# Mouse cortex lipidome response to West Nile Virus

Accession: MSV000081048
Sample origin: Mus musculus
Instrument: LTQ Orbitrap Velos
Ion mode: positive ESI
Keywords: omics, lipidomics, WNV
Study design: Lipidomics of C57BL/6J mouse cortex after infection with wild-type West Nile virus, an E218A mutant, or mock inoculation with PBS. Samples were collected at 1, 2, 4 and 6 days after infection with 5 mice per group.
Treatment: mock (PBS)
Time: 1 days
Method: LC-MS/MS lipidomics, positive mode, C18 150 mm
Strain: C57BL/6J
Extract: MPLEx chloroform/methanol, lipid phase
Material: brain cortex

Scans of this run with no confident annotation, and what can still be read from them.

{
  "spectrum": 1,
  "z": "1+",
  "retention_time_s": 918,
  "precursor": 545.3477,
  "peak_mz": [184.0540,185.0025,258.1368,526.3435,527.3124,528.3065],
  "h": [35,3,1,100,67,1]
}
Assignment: Best ion formula, uncertain: C31H50N2O4P+. This ion alone may not settle the call.

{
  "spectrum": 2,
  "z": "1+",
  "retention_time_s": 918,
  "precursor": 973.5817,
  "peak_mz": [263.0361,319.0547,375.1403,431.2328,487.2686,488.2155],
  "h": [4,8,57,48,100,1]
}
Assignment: Best ion formula, uncertain: C58H87O8P2+. A better scan would help confirm this.

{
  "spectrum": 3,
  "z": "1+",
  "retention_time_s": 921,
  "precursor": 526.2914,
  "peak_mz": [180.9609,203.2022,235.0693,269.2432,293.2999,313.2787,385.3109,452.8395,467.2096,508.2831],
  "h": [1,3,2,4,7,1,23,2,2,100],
  "ion": ["","","","","","","C26H41O2+ (loss of CH4NO5P)","","","C27H43NO6P+ (loss of H2O)"]
}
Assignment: Probably LPE 22:6, C27H44NO7P, as [M+H]+. A better scan would help confirm this.

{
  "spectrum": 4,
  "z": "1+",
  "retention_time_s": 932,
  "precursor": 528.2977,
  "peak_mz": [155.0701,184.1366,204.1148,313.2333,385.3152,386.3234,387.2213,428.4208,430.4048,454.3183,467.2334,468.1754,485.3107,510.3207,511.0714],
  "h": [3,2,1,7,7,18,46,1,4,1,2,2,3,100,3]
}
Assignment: Best ion formula, uncertain: C27H45NO7P+. The selected precursor is its M+2 isotope peak.

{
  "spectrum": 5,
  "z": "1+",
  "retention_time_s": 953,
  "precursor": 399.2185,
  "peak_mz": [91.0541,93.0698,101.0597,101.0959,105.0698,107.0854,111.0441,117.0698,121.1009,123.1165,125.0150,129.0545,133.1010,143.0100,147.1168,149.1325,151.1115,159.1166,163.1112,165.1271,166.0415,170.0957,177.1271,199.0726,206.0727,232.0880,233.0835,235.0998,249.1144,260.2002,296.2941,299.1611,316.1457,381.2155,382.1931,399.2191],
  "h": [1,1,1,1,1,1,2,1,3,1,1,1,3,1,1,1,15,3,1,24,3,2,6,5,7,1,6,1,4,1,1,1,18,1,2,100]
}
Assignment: Ranked ion formulas (unconfirmed): C24H32ClN2O+, score 0.24. Low-mass fragments fit 170.0957 C12H12N+, 159.1166 C12H15+, 151.1115 C10H15O+, 133.1010 C10H13+, 121.1009 C9H13+, 117.0698 C9H9+, 111.0441 C6H7O2+.

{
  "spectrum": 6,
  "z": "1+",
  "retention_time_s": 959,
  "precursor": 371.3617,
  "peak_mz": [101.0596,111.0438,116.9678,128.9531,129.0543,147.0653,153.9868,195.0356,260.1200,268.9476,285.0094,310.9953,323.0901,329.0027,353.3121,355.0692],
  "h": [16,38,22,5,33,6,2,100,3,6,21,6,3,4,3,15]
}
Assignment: Low-mass fragments fit 111.0438 C6H7O2+, 101.0596 C5H9O2+.

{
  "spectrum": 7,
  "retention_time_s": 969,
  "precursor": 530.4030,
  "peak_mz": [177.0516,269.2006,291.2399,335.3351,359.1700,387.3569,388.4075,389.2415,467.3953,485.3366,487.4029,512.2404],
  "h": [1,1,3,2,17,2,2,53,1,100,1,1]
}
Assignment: Best ion formula, uncertain: C29H56NO7+. A better scan would help confirm this.

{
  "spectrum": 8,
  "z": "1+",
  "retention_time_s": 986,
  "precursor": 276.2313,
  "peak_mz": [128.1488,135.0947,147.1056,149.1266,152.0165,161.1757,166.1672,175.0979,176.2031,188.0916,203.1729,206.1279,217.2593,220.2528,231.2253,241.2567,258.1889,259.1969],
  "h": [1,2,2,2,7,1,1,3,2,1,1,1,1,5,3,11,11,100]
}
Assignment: Composition C18H30NO+; not identified further. A better scan would help confirm this. Much of the strong signal is not assigned to this ion.

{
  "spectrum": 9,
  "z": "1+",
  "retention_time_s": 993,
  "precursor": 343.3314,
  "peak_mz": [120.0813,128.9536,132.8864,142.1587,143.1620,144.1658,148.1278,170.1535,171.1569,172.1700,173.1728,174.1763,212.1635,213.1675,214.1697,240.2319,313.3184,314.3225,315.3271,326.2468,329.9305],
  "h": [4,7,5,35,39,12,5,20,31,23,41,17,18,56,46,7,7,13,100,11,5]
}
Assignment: Low-mass fragments fit 172.1700 C10H22NO+, 142.1587 C9H20N+.

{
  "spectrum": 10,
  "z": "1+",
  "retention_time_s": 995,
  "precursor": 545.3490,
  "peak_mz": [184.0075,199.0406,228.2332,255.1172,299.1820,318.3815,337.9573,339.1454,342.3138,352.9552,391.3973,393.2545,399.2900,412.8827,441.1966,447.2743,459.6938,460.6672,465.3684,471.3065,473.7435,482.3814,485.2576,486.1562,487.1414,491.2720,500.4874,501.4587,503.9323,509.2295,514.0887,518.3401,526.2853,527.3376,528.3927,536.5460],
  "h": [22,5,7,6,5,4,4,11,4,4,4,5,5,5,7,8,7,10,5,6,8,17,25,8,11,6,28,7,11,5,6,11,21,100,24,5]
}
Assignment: Ranked ion formulas (unconfirmed): C32H50ClN2O3+, score 0.17. Neutral losses: HCN to 518.3401.

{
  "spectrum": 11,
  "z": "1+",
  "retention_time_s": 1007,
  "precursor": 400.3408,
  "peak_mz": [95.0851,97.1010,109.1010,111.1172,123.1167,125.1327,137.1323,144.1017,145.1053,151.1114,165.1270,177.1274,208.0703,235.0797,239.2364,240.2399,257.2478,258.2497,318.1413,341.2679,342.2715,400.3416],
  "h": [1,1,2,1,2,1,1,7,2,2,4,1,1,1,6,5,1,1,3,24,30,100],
  "ion": ["C7H11+","","C8H13+","","C9H15+","","","C7H14NO2+","","C10H15O+","C11H17O+","","","","C16H31O+ (loss of C7H15NO3)","","","","","C20H37O4+ (loss of C3H9N)","","C23H46NO4+ precursor"]
}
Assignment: Composition C23H46NO4+; not identified further.

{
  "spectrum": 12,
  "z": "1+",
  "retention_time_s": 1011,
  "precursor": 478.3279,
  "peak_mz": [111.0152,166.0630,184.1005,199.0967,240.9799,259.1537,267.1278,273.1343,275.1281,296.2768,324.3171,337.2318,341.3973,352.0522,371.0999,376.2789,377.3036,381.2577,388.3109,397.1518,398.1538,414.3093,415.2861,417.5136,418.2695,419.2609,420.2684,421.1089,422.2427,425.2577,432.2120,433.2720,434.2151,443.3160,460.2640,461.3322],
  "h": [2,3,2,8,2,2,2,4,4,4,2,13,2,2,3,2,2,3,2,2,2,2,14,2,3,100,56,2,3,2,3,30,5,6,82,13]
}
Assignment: Composition C24H49NO6P+; not identified further. A better scan would help confirm this.

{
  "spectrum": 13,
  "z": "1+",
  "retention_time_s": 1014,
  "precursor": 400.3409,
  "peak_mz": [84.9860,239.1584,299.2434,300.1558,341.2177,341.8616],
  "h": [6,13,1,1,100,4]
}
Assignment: Best ion formula, uncertain: C23H46NO4+. Much of the strong signal is not assigned to this ion.

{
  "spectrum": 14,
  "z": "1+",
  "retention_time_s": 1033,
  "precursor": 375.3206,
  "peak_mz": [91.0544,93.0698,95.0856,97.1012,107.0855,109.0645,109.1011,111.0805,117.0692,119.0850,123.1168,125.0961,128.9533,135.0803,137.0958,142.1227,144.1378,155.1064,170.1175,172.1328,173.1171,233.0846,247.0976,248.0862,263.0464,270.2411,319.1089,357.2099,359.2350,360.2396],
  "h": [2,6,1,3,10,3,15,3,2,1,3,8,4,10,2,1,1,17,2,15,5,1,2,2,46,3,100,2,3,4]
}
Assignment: Low-mass fragments fit 173.1171 C9H17O3+, 155.1064 C9H15O2+, 135.0803 C9H11O+, 125.0961 C8H13O+, 109.1011 C8H13+, 107.0855 C8H11+, 93.0698 C7H9+.

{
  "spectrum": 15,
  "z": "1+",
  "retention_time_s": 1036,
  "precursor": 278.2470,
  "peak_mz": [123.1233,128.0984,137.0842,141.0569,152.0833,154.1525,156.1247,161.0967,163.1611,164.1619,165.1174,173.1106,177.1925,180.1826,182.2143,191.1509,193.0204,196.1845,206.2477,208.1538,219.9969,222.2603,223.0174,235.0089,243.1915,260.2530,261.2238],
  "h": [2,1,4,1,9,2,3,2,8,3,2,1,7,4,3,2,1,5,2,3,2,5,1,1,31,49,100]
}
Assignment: Composition C18H32NO+; not identified further. A better scan would help confirm this.
